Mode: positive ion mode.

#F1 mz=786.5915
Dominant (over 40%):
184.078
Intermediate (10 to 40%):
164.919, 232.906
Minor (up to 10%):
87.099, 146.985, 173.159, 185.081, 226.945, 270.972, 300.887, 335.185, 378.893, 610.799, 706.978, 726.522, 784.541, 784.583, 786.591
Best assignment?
Best ion formula, uncertain: C44H85NO8P+. Much of the strong signal is not assigned to this ion. Retention 611 s.

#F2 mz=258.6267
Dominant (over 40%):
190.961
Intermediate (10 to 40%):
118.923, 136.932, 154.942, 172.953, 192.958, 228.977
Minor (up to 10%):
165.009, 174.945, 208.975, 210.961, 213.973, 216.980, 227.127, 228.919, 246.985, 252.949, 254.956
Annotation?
Reads as inorganic or metal-containing ion. Confidence 0.80. Retention 381 s.

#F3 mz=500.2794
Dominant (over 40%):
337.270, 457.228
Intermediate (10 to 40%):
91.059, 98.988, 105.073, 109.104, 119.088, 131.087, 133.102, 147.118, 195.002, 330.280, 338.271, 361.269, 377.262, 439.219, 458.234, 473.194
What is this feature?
Low-mass fragments fit 147.118 C11H15+, 133.102 C10H13+. No confident formula. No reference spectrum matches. Retention 381 s.

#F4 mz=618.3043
Dominant (over 40%):
244.091, 315.132
Intermediate (10 to 40%):
171.114 [C8H15N2O2+], 216.097 [C8H14N3O4+], 227.067, 316.130, 393.976, 457.986, 475.995, 540.014
Minor (up to 10%):
115.096, 133.066, 189.135 [C7H17N4O2+], 215.145, 298.094, 351.959, 415.962, 558.026
Annotation?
Ion C25H44N7O11+, likely [M+H]+ of C25H43N7O11; structure open. A better scan would help confirm this. Confidence 0.86. Retention 175 s.
Chance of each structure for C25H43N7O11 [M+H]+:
- 10% CC(NC(=O)C(CCC(N)=O)NC(=O)C(N)CC(=O)O)C(=O)NC(C(=O)NC(CO)C(=O)NC(C(=O)O)C(C)C)C(C)C (in silico)
- 90% not listed

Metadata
Organism: Mus musculus
Acquired on: maXis 4G
Preparation in this study: Samples extracted with methanol-water (7:3) with sulfadimethoxine internal standard; reverse phase C18 LC-MS on a maXis qTOF, positive electrospray.
This injection: material: jejunum; treatment: PLT bile acid gavage; extract: methanol-water (7:3)
Dataset: Bile acids gavage experiment
